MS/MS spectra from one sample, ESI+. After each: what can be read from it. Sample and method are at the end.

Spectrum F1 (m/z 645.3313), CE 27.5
547.3552:100[C31H51N2O4S+ (loss of H3PO4)] 261.1264:79 89.0596:18 133.0859:13 184.0965:12[C9H14NO3+] 184.0729:10 104.1065:7[C5H14NO+] 243.1163:6 159.0587:6[C6H11N2OS+] 183.0414:5[C5H12O5P+] 406.1805:3 291.2590:3 442.9884:3 142.0853:3 145.8710:3 429.7910:3 59.0492:2 53.9491:2
Assignment: [M+H]+ of C31H53N2O8PS; probably CCCCCC=CCC=CCC=CCC=CCCCC(=O)SCCNC(=O)CCNC(=O)C(O)C(C)(C)COP(=O)(O)O or a near isomer. Likely class: Carboxylic acids and derivatives. Retention time: 358 s.
Structure candidates for C31H53N2O8PS [M+H]+, most likely first: CCCCCC=CCC=CCC=CCC=CCCCC(=O)SCCNC(=O)CCNC(=O)C(O)C(C)(C)COP(=O)(O)O (0.71) | none of these (0.29)

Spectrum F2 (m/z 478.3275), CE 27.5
337.2729:100[C21H37O3+] 478.3263:53[C24H49NO6P+ (precursor)] 86.0963:22[C5H12N+] 62.0602:14[C2H8NO+] 419.2545:9[C21H40O6P+ (loss of C3H9N)] 104.1070:8[C5H14NO+] 95.0853:8[C7H11+] 81.0698:8[C6H9+] 306.2776:6[C20H36NO+] 67.0542:6[C5H7+] 184.0731:6 109.1010:5[C8H13+] 124.9995:5[C2H6O4P+] 85.0283:5[C4H5O2+] 163.0152:5[C5H8O4P+] 155.0099:3 83.0853:3 69.0699:3 263.2368:3 123.1166:3 107.0853:2 93.0697:2 102.1280:2 97.1010:2 277.2153:2 245.2263:2
Assignment: Probably LPC 16:0, C24H50NO7P, as [M+H-H2O]+. This scan alone may not settle the call. The spectrum may be mixed. Retention time: 358 s.

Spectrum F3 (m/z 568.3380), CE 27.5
184.0730:100 104.1068:15[C5H14NO+] 86.0963:6[C5H12N+] 146.9815:6 509.2629:4
Assignment: Probably LPC 22:6, C30H50NO7P, as [M+H]+. Retention time: 362 s.

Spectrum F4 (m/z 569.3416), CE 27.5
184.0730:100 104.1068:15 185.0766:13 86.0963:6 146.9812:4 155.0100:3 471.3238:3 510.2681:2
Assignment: Probably LPC 22:6, C30H50NO7P, as [M+H]+. The selected precursor is its M+1 isotope peak. Retention time: 362 s.

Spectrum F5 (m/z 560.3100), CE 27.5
162.9554:100[C2H5KO4P+] 86.0963:61[C5H12N+] 501.2361:38[C23H43KO7P+ (loss of C3H9N)] 339.2890:12[C21H39O3+] 560.3101:8[C26H52KNO7P+ (precursor)] 104.1067:6[C5H14NO+] 136.0609:2
Assignment: Probably LPC 18:1, C26H52NO7P, as [M+K]+. Retention time: 362 s.

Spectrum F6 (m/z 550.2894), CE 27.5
507.2473:100[C25H41NaO7P+ (loss of C2H5N)] 409.2696:23[C25H38NaO3+] 387.2884:20[C25H39O3+] 120.9658:19 489.2369:19[C25H39NaO6P+ (loss of C2H7NO)] 164.0079:19[C2H8NNaO4P+] 550.2883:7[C27H46NNaO7P+ (precursor)] 427.2812:6 195.0026:4[C3H9NaO6P+] 145.9977:4 184.0728:4
Assignment: Ion C27H46NNaO7P+, likely [M+Na]+ of C27H46NO7P; structure open. Likely class: Glycerophospholipids. Retention time: 363 s.

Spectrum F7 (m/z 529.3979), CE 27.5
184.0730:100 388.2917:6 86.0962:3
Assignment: Candidate ion formulas, none certain: C32H53N2O4+ (80% of fragment height). Retention time: 363 s.

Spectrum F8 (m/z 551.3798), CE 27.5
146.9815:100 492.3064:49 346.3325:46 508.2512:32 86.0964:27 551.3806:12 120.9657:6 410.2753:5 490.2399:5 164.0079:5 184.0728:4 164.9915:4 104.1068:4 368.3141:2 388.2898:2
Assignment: Mass differences fit C3H9N to 492.3064. Fragments with one fitting formula: 86.0964 C5H12N+. Retention time: 364 s.

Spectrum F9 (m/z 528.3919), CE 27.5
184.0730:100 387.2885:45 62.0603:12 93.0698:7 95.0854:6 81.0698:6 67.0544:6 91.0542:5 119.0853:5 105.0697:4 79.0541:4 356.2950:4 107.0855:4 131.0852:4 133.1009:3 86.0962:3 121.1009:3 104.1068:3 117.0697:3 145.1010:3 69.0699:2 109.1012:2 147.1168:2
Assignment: Fragments with one fitting formula: 95.0854 C7H11+, 93.0698 C7H9+, 81.0698 C6H9+, 67.0544 C5H7+, 62.0603 C2H8NO+. The spectrum may be mixed. Retention time: 365 s.

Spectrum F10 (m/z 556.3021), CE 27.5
415.2836:100[C26H39O4+] 89.0596:49 133.0856:38 103.0386:18[C4H7O3+] 93.0698:15[C7H9+] 91.0540:13[C7H7+] 95.0855:12[C7H11+] 131.0853:11[C10H11+] 177.1117:11 105.0698:10[C8H9+] 81.0698:9[C6H9+] 119.0854:9[C9H11+] 85.1013:6[C6H13+] 79.0541:6[C6H7+] 87.0440:6[C4H7O2+] 133.1009:6[C10H13+] 67.0545:6[C5H7+] 57.0702:5[C4H9+] 104.1071:5[C5H14NO+] 57.0339:5[C3H5O+] 107.0858:5[C8H11+] 71.0857:4[C5H11+] 184.0732:4 229.1424:4 69.0698:4 283.2642:4 121.1011:3 147.1165:3 356.2941:3 145.1013:3 99.1166:3 270.2442:3 546.5957:3 55.0548:3 102.1271:3 72.0809:2
Assignment: Ion formula probably C28H47NO8P+. Likely class: Glycerophospholipids. Retention time: 365 s.

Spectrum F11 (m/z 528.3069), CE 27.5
184.0730:100 387.2884:44[C25H39O3+] 62.0603:11[C2H8NO+] 93.0698:7[C7H9+] 81.0699:7[C6H9+] 67.0543:5[C5H7+] 91.0541:5[C7H7+] 119.0853:5[C9H11+] 95.0854:5[C7H11+] 131.0853:4[C10H11+] 105.0698:4[C8H9+] 79.0540:4 356.2935:4 133.1010:4 107.0853:4 86.0962:3 145.1010:3 121.1008:3 104.1068:3 69.0700:3 117.0696:2
Assignment: Ion formula probably C27H47NO7P+. Likely class: Glycerophospholipids. This scan alone may not settle the call. Retention time: 365 s.

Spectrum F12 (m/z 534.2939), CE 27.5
104.1068:100[C5H14NO+] 184.0729:26 86.0963:23[C5H12N+] 475.2208:20[C21H41KO7P+ (loss of C3H9N)] 162.9552:15[C2H5KO4P+] 534.2888:5[C24H50KNO7P+ (precursor)] 313.2726:3
Assignment: Probably LPC 16:0 or its isomer PC O-16:0, C24H50NO7P, as [M+K]+. Retention time: 366 s.

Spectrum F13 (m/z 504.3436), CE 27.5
504.3439:100[C26H51NO6P+ (precursor)] 86.0963:38[C5H12N+] 363.2883:37[C23H39O3+] 104.1068:17[C5H14NO+] 445.2736:13 62.0602:10[C2H8NO+] 163.0156:9[C5H8O4P+] 184.0735:8 181.0257:8[C5H10O5P+] 124.9994:6[C2H6O4P+] 332.2930:6 121.1008:5[C9H13+] 95.0855:4[C7H11+] 240.0988:4[C8H19NO5P+] 56.0379:4 109.1010:2[C8H13+] 81.0699:2[C6H9+] 69.0698:2[C5H9+] 93.0698:2[C7H9+] 83.0854:2[C6H11+] 119.0850:1 56.0355:1 97.1010:1 71.0731:1 67.0542:1 489.8654:1 250.9547:1 60.0810:1 107.0857:1 191.1777:1 79.0541:1 54.9727:1
Assignment: Ion formula probably C26H51NO6P+. Likely class: Glycerophospholipids. Retention time: 366 s.

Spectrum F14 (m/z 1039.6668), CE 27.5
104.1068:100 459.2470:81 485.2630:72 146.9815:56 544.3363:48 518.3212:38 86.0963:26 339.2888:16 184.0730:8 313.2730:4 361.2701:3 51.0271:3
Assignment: Fragments with one fitting formula: 104.1068 C5H14NO+, 86.0963 C5H12N+. Possible markers: 104.1068 (choline). Retention time: 367 s.

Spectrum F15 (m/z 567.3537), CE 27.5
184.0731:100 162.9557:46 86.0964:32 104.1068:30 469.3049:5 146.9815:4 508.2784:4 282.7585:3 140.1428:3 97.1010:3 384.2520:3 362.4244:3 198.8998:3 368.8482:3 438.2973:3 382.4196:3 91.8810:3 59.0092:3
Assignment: Fragments with one fitting formula: 104.1068 C5H14NO+, 86.0964 C5H12N+. Possible markers: 104.1068 (choline). Retention time: 368 s.

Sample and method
Instrument: Thermo Q Exactive Orbitrap
Run details: run type: pooled QC; method: positive mode; genotype: WT; chromatography: Reversed phase; Imtakt Cadenza CD-C18 (150 x 2.1mm, 3um); material: Heart
Title: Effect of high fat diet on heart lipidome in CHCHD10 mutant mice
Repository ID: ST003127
